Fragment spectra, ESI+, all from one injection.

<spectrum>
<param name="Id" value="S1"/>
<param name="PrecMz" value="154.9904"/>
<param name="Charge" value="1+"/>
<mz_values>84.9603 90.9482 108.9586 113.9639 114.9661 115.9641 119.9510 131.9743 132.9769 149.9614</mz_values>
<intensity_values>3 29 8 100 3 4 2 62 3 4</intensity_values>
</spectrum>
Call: Reads as inorganic or metal-containing ion. Observed at 11.2 min.

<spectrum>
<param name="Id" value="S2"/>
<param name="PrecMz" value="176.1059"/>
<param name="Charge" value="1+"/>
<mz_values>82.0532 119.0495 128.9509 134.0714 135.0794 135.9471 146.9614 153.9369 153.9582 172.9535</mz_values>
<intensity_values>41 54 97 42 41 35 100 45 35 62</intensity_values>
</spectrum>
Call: Tentative composition C11H14NO+. This ion alone may not settle the call. Much of the strong signal is not assigned to this ion. Observed at 11.2 min.

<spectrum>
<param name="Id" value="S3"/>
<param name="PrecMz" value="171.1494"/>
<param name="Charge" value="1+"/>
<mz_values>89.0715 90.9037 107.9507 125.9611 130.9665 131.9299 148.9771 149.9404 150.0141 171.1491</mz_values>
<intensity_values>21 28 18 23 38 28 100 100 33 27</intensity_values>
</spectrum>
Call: Tentative composition C9H19N2O+. A better scan would help confirm this. Much of the strong signal is not assigned to this ion. Observed at 11.2 min.

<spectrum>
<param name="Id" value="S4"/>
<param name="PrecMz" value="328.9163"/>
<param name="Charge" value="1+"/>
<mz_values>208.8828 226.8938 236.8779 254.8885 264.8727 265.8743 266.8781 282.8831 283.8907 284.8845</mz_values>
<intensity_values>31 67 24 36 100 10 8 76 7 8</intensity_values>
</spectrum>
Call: Reads as inorganic or metal-containing ion. Observed at 11.2 min.

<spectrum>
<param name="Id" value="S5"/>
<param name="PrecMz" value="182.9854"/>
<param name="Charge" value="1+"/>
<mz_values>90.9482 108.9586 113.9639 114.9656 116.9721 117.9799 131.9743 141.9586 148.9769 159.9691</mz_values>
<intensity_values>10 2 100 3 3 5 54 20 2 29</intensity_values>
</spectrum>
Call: Reads as inorganic or metal-containing ion. Observed at 11.2 min.

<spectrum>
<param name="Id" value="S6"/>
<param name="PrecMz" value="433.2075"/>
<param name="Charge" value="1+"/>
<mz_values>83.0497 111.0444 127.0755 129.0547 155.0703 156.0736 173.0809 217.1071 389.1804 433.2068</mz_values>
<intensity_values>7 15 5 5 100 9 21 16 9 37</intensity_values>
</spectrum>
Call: Tentatively 1,4,7,14,17,20-hexaoxacyclohexacosane-8,13,21,26-tetrone, O=C1CCCCC(=O)OCCOCCOC(=O)CCCCC(=O)OCCOCCO1 (C20H32O10, [M+H]+). Likely class: Carboxylic acids and derivatives. Observed at 11.2 min.
Chance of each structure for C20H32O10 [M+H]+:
1,4,7,14,17,20-hexaoxacyclohexacosane-8,13,21,26-tetrone, O=C1CCCCC(=O)OCCOCCOC(=O)CCCCC(=O)OCCOCCO1 (0.67)
something else (0.33)
Annotated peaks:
433.2068 = precursor
389.1804 = C18H29O9+ (loss of C2H4O)
217.1071 = C10H17O5+
173.0809 = C8H13O4+
129.0547 = C6H9O3+
127.0755 = C7H11O2+
111.0444 = C6H7O2+
83.0497 = C5H7O+

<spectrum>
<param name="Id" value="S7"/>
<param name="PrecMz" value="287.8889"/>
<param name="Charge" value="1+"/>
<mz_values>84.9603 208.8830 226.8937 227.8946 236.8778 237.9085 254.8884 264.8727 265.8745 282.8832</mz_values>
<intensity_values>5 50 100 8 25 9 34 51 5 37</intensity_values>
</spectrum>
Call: Reads as inorganic or metal-containing ion. Observed at 11.2 min.

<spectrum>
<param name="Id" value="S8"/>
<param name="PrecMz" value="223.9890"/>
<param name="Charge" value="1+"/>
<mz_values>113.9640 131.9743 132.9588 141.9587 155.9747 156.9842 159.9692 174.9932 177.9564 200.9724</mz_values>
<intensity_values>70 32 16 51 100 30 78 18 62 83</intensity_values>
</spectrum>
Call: Reads as inorganic or metal-containing ion. Observed at 11.2 min.

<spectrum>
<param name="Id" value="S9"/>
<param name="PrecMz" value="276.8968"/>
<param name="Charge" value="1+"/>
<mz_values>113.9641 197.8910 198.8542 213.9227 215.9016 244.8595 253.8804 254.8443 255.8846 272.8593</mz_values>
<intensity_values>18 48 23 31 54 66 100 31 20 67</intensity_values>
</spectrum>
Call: Reads as inorganic or metal-containing ion. Observed at 11.2 min.

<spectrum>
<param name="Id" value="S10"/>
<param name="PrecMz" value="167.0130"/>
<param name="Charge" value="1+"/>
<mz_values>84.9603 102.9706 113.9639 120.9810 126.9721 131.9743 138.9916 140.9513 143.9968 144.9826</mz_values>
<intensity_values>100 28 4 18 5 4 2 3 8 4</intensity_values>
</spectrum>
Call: Reads as inorganic or metal-containing ion. Observed at 11.2 min.

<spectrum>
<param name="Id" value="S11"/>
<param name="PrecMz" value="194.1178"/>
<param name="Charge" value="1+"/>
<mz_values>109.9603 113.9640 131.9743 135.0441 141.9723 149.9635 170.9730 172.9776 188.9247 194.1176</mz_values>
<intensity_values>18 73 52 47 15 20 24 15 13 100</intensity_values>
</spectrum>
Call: Tentative composition C11H16NO2+. Much of the strong signal is not assigned to this ion. Observed at 11.2 min.

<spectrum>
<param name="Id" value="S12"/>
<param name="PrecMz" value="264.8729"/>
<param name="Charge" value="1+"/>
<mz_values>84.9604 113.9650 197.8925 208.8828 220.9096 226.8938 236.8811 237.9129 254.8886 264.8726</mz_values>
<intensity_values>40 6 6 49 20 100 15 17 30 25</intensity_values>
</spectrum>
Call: Reads as inorganic or metal-containing ion. Observed at 11.2 min.

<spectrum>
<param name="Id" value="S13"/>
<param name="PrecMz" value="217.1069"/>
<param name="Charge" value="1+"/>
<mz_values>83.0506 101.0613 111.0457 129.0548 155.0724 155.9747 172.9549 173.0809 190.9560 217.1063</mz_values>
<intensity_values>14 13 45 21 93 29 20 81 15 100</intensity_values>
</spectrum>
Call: Tentative composition C9H14N4NaO+. A better scan would help confirm this. Much of the strong signal is not assigned to this ion. Observed at 11.2 min.

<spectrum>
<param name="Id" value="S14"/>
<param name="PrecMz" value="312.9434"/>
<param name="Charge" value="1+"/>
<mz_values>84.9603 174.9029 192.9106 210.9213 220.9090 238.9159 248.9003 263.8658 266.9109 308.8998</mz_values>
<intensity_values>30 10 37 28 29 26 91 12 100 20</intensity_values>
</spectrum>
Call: Reads as inorganic or metal-containing ion. Observed at 11.2 min.

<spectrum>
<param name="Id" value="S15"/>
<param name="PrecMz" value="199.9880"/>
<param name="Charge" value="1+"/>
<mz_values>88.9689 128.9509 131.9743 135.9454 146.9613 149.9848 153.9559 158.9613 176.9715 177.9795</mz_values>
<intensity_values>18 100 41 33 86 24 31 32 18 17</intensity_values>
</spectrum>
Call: Reads as inorganic or metal-containing ion. Observed at 11.2 min.

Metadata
Sample origin: Homo sapiens
Mass spectrometer: Q Exactive
Study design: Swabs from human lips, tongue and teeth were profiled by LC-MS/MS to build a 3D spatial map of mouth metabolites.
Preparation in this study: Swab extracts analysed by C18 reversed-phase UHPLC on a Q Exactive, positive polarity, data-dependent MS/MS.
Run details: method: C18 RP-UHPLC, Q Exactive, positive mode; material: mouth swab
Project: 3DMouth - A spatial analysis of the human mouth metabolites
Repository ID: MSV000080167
